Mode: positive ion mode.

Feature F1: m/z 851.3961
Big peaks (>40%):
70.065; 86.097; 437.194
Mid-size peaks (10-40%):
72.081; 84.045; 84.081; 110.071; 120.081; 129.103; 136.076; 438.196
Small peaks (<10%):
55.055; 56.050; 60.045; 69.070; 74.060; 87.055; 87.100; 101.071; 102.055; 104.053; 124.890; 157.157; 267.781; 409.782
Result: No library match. Formula: undetermined. Low-mass fragments fit 136.076 C8H10NO+, 129.103 C6H13N2O+, 120.081 C8H10N+, 110.071 C5H8N3+, 102.055 C4H8NO2+, 86.097 C5H12N+, 84.081 C5H10N+, 84.045 C4H6NO+, 72.081 C4H10N+, 70.065 C4H8N+, 56.050 C3H6N+. RT 5.5 min.

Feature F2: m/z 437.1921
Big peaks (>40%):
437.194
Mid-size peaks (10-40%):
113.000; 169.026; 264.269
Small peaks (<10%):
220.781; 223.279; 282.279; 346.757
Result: Tentative composition C24H30NaO6+. This scan alone may not settle the call. Confidence 0.64. RT 6.0 min.
Peak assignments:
437.194: C24H30NaO6+ precursor
169.026: C9H6NaO2+

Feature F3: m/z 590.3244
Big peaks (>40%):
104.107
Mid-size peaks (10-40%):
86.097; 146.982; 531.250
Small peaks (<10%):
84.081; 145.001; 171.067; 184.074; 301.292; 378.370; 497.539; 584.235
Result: Tentatively the lipid LPC 22:6 (C30H50NO7P, [M+Na]+). Confidence 0.67. RT 6.0 min.
Peak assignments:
531.250: C27H41NaO7P+
146.982: C2H5NaO4P+
104.107: C5H14NO+
86.097: C5H12N+

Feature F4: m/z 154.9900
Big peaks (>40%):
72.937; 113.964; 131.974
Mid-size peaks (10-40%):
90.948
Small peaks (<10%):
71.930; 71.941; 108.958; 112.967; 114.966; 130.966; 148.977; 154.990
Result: Reads as inorganic or metal-containing ion. Confidence 0.80. RT 5.6 min.

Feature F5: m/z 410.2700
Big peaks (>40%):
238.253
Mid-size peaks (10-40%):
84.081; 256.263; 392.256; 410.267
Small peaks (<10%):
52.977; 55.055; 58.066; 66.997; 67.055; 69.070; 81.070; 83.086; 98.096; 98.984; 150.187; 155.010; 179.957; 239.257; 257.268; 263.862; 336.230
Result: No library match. Tentative formulas, best first: C26H36NO3+ (score 0.89, explains 61%). Low-mass fragments fit 84.081 C5H10N+. RT 5.7 min.

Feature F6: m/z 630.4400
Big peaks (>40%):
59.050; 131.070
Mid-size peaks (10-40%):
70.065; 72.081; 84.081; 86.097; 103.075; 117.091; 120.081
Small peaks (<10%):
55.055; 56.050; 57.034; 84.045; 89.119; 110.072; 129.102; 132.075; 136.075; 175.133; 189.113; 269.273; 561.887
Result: Tentative composition C30H64NO12+. Confidence 0.57. RT 5.3 min.
Peak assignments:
131.070: C6H11O3+
117.091: C6H13O2+
103.075: C5H11O2+
59.050: C3H7O+

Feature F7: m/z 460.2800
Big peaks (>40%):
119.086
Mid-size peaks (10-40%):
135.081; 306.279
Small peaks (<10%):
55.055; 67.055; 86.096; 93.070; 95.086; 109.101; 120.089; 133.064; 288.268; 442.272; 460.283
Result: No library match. Tentative formulas, best first: C25H38N3O5+ (score 0.84, explains 100%). Top candidate: [M+H]+ of C25H37N3O5. Assuming C25H38N3O5+: fragment formulas: 442.272 C25H36N3O4+, 288.268 C20H34N+, 135.081 C9H11O+, 133.064 C9H9O+, 119.086 C9H11+, 109.101 C8H13+, 95.086 C7H11+, 93.070 C7H9+, 86.096 C5H12N+, 67.055 C5H7+. RT 5.8 min.

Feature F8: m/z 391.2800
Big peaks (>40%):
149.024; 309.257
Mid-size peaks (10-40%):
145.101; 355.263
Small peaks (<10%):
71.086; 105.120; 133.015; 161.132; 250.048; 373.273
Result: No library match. Formula: undetermined. Low-mass fragments fit 161.132 C12H17+, 145.101 C11H13+, 71.086 C5H11+. RT 5.3 min.

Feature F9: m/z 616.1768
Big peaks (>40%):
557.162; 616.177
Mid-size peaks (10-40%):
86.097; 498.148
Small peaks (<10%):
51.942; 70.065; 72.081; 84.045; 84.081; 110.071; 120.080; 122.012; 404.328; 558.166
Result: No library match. Tentative formulas, best first: C28H30N3O13+ (score 0.30, explains 85%). Low-mass fragments fit 120.080 C8H10N+, 110.071 C5H8N3+, 86.097 C5H12N+, 84.081 C5H10N+, 84.045 C4H6NO+, 72.081 C4H10N+, 70.065 C4H8N+. RT 5.4 min.

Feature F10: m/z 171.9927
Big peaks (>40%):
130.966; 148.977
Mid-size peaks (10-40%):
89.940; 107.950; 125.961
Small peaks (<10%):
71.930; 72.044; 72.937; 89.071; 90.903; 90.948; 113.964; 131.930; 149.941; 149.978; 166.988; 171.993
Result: Reads as inorganic or metal-containing ion. Confidence 0.80. RT 5.4 min.

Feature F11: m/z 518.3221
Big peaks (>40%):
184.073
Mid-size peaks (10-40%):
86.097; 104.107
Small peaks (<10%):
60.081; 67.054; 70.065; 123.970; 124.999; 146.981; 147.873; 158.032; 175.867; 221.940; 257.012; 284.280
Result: Likely the lipid LPC 18:3 (C26H48NO7P, [M+H]+). Another ion of the same compound would help confirm this. Confidence 0.74. RT 5.7 min.
Peak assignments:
184.073: C5H15NO4P+
104.107: C5H14NO+
86.097: C5H12N+

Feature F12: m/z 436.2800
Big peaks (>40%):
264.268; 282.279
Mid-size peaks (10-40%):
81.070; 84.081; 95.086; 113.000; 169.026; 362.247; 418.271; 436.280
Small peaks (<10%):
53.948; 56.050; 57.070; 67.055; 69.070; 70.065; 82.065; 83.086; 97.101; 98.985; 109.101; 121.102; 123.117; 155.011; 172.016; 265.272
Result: Tentatively the lipid LPE O-16:2 (C21H42NO6P, [M+H]+). Confidence 0.69. RT 5.9 min.
Peak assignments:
436.280: C21H43NO6P+ precursor
418.271: C21H41NO5P+
362.247: C18H37NO4P+
282.279: C18H36NO+
264.268: C18H34N+
169.026: C4H10O5P+
155.011: C3H8O5P+
113.000: CH6O4P+
98.985: H4O4P+
95.086: C7H11+
84.081: C5H10N+
83.086: C6H11+
81.070: C6H9+
70.065: C4H8N+
69.070: C5H9+
67.055: C5H7+
57.070: C4H9+

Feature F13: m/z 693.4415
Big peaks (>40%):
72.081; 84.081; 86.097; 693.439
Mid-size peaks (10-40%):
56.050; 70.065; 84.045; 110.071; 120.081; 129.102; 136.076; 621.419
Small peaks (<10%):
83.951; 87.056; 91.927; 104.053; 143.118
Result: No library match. Formula: undetermined. Low-mass fragments fit 143.118 C7H15N2O+, 136.076 C8H10NO+, 129.102 C6H13N2O+, 120.081 C8H10N+, 110.071 C5H8N3+, 87.056 C3H7N2O+, 86.097 C5H12N+, 84.081 C5H10N+, 84.045 C4H6NO+, 72.081 C4H10N+, 70.065 C4H8N+, 56.050 C3H6N+. RT 5.6 min.

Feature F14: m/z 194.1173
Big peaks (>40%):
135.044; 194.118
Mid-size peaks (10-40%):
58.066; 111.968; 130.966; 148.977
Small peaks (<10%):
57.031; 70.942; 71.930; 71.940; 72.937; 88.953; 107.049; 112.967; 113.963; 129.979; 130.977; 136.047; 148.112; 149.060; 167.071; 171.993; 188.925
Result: C11H16NO2+; most likely C11H16NO2 as [M]+. No structure assigned. RT 5.7 min.

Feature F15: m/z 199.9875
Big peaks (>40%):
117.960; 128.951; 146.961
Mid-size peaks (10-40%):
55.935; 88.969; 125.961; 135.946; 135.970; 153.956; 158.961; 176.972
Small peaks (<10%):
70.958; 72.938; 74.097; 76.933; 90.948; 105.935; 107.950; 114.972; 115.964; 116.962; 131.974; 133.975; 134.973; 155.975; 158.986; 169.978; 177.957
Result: Reads as inorganic or metal-containing ion. Confidence 0.80. RT 5.8 min.

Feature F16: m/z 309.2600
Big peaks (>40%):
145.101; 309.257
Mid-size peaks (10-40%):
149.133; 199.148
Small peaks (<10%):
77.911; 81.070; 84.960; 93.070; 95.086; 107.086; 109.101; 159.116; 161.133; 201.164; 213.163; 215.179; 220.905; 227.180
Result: Tentative composition C23H33+. Confidence 0.71. RT 5.4 min.
Peak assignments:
309.257: C23H33+ precursor
227.180: C17H23+
215.179: C16H23+
201.164: C15H21+
199.148: C15H19+
161.133: C12H17+
159.116: C12H15+
149.133: C11H17+
145.101: C11H13+
109.101: C8H13+
107.086: C8H11+
95.086: C7H11+
93.070: C7H9+
81.070: C6H9+

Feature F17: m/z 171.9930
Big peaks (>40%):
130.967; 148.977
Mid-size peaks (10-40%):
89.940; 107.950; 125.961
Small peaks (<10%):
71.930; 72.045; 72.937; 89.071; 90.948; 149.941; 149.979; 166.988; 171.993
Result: Reads as inorganic or metal-containing ion. Confidence 0.80. RT 6.0 min.

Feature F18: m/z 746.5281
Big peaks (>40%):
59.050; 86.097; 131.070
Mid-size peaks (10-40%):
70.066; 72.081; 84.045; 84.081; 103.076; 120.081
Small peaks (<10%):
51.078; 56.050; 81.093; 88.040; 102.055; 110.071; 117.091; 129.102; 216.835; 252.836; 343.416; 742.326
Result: Tentative composition C36H76NO14+. Confidence 0.78. RT 5.9 min.
Peak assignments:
131.070: C6H11O3+
117.091: C6H13O2+
103.076: C5H11O2+
59.050: C3H7O+

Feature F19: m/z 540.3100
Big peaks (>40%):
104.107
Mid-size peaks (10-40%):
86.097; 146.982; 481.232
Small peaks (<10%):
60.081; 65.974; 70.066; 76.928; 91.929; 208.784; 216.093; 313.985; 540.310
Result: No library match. Formula: undetermined. Low-mass fragments fit 104.107 C5H14NO+, 86.097 C5H12N+. RT 5.7 min.

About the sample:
Source: Mus musculus
Mass spectrometer: Q Exactive
Preparation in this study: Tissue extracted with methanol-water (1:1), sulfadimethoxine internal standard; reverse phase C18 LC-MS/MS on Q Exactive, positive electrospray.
Extract: methanol-water (1:1)
Method: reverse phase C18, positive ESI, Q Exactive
Study: ABX 3D Mouse Plates 1-16
